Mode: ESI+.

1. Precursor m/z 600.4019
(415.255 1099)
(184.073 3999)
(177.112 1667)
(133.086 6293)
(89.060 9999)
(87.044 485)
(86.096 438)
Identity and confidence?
A weak lead: LPC 24:4, C32H58NO7P, [M+H]+. This scan alone may not settle the call. RT = 416 s.
Assigned peaks: 184.073: C5H15NO4P+; 87.044: C4H7O2+; 86.096: C5H12N+

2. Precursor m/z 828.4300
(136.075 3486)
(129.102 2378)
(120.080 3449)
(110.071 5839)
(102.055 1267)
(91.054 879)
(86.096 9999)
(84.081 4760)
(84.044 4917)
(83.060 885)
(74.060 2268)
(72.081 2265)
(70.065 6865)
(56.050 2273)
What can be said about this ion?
Fragments with one fitting formula: 136.075 C8H10NO+, 129.102 C6H13N2O+, 120.080 C8H10N+, 110.071 C5H8N3+, 102.055 C4H8NO2+, 91.054 C7H7+, 86.096 C5H12N+, 84.081 C5H10N+, 84.044 C4H6NO+, 83.060 C4H7N2+, 74.060 C3H8NO+, 72.081 C4H10N+, 70.065 C4H8N+, 56.050 C3H6N+. Often a marker: 136.075 (tyrosine immonium), 120.080 (phenylalanine immonium), 110.071 (histidine immonium); isomers are possible. RT = 721 s

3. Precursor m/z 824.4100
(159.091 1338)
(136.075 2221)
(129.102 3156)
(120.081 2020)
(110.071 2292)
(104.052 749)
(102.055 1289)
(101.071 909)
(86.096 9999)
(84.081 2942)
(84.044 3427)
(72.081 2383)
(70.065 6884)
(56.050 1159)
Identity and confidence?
Fragments with one fitting formula: 159.091 C10H11N2+, 136.075 C8H10NO+, 129.102 C6H13N2O+, 120.081 C8H10N+, 110.071 C5H8N3+, 102.055 C4H8NO2+, 101.071 C4H9N2O+, 86.096 C5H12N+, 84.081 C5H10N+, 84.044 C4H6NO+, 72.081 C4H10N+, 70.065 C4H8N+, 56.050 C3H6N+. Often a marker: 136.075 (tyrosine immonium), 120.081 (phenylalanine immonium), 110.071 (histidine immonium); isomers are possible. RT = 304 s

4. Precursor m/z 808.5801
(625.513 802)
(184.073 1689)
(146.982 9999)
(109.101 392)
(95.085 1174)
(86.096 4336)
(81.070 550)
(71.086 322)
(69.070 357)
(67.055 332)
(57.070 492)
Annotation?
Ion C44H84NNaO8P+, likely [M+Na]+ of C44H84NO8P; structure open. RT = 448 s.
Assigned peaks: 146.982: C2H5NaO4P+; 95.085: C7H11+; 86.096: C5H12N+; 81.070: C6H9+; 57.070: C4H9+

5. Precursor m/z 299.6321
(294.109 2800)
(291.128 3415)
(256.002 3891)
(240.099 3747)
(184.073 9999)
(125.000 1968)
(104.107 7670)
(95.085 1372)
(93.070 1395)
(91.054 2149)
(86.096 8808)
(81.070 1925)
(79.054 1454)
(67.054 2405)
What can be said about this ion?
Fragments with one fitting formula: 95.085 C7H11+, 93.070 C7H9+, 91.054 C7H7+, 86.096 C5H12N+, 81.070 C6H9+, 79.054 C6H7+, 67.054 C5H7+. Often a marker: 91.054 (benzyl or tropylium); isomers are possible. RT = 362 s

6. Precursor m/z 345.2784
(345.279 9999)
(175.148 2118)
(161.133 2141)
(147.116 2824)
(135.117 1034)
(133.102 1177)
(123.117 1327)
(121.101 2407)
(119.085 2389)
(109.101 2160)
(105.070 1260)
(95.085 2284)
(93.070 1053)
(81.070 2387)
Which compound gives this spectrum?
A weak lead: FA 22:4;O methyl ester, C23H38O3, [M+H-H2O]+. RT = 529 s.
Assigned peaks: 345.279: C23H37O2+ (precursor); 175.148: C13H19+ (loss of C10H18O2); 161.133: C12H17+ (loss of C11H20O2); 147.116: C11H15+ (loss of C12H22O2); 135.117: C10H15+; 133.102: C10H13+; 123.117: C9H15+; 121.101: C9H13+; 119.085: C9H11+; 109.101: C8H13+; 105.070: C8H9+; 95.085: C7H11+; 93.070: C7H9+; 81.070: C6H9+

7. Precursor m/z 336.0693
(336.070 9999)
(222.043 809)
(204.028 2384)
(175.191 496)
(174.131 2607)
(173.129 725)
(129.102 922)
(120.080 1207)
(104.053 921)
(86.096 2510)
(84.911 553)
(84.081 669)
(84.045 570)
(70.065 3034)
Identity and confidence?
Mass differences fit C5H8O4 to 204.028. Fragments with one fitting formula: 120.080 C8H10N+, 86.096 C5H12N+, 84.081 C5H10N+, 84.045 C4H6NO+, 70.065 C4H8N+. Often a marker: 120.080 (phenylalanine immonium), 86.096 (leucine or isoleucine immonium), 84.081 (lysine or pipecolate immonium); isomers are possible. RT = 29 s

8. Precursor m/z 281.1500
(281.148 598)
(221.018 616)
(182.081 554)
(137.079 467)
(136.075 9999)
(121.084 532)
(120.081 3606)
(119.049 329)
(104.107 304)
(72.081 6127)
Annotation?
Likely Val-Tyr, CC(C)C(N)C(=O)NC(Cc1ccc(O)cc1)C(=O)O or a close isomer (C14H20N2O4, [M+H]+). RT = 37 s.
Structure candidates for C14H20N2O4 [M+H]+, most likely first: Val-Tyr, CC(C)C(N)C(=O)NC(Cc1ccc(O)cc1)C(=O)O 84%; not listed 16%
Assigned peaks: 281.148: C14H21N2O4+ (precursor); 182.081: C9H12NO3+ (loss of C5H9NO); 136.075: C8H10NO+ (loss of C6H11NO3); 120.081: C8H10N+ (loss of C6H11NO4); 72.081: C4H10N+

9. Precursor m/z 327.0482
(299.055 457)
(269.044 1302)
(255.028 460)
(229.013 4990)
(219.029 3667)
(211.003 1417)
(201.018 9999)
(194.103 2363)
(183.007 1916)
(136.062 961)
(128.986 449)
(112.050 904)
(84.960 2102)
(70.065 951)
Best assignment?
Fragments with one fitting formula: 112.050 C4H6N3O+, 70.065 C4H8N+. Tentative formulas, best first: C12H12ClN4O5+ 0.16. RT = 30 s

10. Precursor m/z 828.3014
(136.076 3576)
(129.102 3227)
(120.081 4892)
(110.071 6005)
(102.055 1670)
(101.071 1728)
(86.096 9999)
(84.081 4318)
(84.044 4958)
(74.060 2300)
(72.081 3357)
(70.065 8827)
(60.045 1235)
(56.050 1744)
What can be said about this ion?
Fragments with one fitting formula: 136.076 C8H10NO+, 129.102 C6H13N2O+, 120.081 C8H10N+, 110.071 C5H8N3+, 102.055 C4H8NO2+, 101.071 C4H9N2O+, 86.096 C5H12N+, 84.081 C5H10N+, 84.044 C4H6NO+, 74.060 C3H8NO+, 72.081 C4H10N+, 70.065 C4H8N+, 60.045 C2H6NO+, 56.050 C3H6N+. Often a marker: 136.076 (tyrosine immonium), 120.081 (phenylalanine immonium), 110.071 (histidine immonium); isomers are possible. RT = 295 s

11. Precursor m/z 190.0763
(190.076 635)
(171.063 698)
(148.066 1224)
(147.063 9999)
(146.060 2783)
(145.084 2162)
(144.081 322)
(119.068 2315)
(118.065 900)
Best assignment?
Reads as siloxane background ion. RT = 57 s

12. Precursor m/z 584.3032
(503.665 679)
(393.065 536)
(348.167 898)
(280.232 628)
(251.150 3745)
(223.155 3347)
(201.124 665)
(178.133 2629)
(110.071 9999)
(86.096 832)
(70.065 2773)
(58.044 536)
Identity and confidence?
Tentative composition C25H42N7O9+. RT = 134 s.
Assigned peaks: 348.167: C16H22N5O4+; 223.155: C11H19N4O+; 178.133: C10H16N3+; 110.071: C5H8N3+; 86.096: C5H12N+; 70.065: C4H8N+

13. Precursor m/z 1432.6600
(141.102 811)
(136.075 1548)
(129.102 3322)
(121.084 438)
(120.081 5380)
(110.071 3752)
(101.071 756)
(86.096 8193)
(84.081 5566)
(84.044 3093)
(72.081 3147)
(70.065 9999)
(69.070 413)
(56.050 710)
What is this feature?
Fragments with one fitting formula: 141.102 C7H13N2O+, 136.075 C8H10NO+, 129.102 C6H13N2O+, 120.081 C8H10N+, 110.071 C5H8N3+, 101.071 C4H9N2O+, 86.096 C5H12N+, 84.081 C5H10N+, 84.044 C4H6NO+, 72.081 C4H10N+, 70.065 C4H8N+, 56.050 C3H6N+. Often a marker: 136.075 (tyrosine immonium), 120.081 (phenylalanine immonium), 110.071 (histidine immonium); isomers are possible. RT = 281 s

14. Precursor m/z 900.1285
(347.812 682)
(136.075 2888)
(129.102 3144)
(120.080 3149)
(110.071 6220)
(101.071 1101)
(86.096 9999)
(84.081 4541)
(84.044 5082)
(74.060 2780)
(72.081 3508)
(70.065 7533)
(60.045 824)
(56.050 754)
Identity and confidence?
Fragments with one fitting formula: 136.075 C8H10NO+, 129.102 C6H13N2O+, 120.080 C8H10N+, 110.071 C5H8N3+, 101.071 C4H9N2O+, 86.096 C5H12N+, 84.081 C5H10N+, 84.044 C4H6NO+, 74.060 C3H8NO+, 72.081 C4H10N+, 70.065 C4H8N+, 60.045 C2H6NO+, 56.050 C3H6N+. Often a marker: 136.075 (tyrosine immonium), 120.080 (phenylalanine immonium), 110.071 (histidine immonium); isomers are possible. RT = 344 s

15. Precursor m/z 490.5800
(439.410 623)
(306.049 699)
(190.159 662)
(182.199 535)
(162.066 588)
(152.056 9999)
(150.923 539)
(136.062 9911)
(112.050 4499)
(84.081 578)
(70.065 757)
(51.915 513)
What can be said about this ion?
Fragments with one fitting formula: 136.062 C5H6N5+, 112.050 C4H6N3O+, 84.081 C5H10N+, 70.065 C4H8N+. Often a marker: 136.062 (protonated adenine); isomers are possible. RT = 32 s

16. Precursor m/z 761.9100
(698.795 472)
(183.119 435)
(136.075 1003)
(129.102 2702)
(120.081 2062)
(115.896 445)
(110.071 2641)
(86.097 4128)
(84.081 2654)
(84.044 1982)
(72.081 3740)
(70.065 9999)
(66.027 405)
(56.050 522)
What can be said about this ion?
Fragments with one fitting formula: 136.075 C8H10NO+, 129.102 C6H13N2O+, 120.081 C8H10N+, 110.071 C5H8N3+, 86.097 C5H12N+, 84.081 C5H10N+, 84.044 C4H6NO+, 72.081 C4H10N+, 70.065 C4H8N+, 56.050 C3H6N+. Often a marker: 120.081 (phenylalanine immonium), 110.071 (histidine immonium), 86.097 (leucine or isoleucine immonium); isomers are possible. RT = 262 s

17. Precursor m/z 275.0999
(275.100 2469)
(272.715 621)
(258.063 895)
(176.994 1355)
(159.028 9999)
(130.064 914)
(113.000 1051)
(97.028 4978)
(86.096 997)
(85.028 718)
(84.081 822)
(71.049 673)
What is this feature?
Tentative composition C12H16N2NaO4+. This ion alone may not settle the call. RT = 35 s

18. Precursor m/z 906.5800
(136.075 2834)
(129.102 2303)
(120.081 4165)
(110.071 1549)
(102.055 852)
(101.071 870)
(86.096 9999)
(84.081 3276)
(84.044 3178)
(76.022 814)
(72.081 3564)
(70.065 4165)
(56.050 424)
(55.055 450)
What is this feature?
Fragments with one fitting formula: 136.075 C8H10NO+, 129.102 C6H13N2O+, 120.081 C8H10N+, 102.055 C4H8NO2+, 101.071 C4H9N2O+, 86.096 C5H12N+, 84.081 C5H10N+, 84.044 C4H6NO+, 72.081 C4H10N+, 70.065 C4H8N+. Often a marker: 136.075 (tyrosine immonium), 120.081 (phenylalanine immonium), 86.096 (leucine or isoleucine immonium); isomers are possible. RT = 311 s

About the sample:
Species: Mus musculus
MS platform: Q Exactive
Preparation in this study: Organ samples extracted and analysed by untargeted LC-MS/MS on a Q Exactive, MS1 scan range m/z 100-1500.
Sex: female
Data set: ABX 3D Mouse Plates 22-28
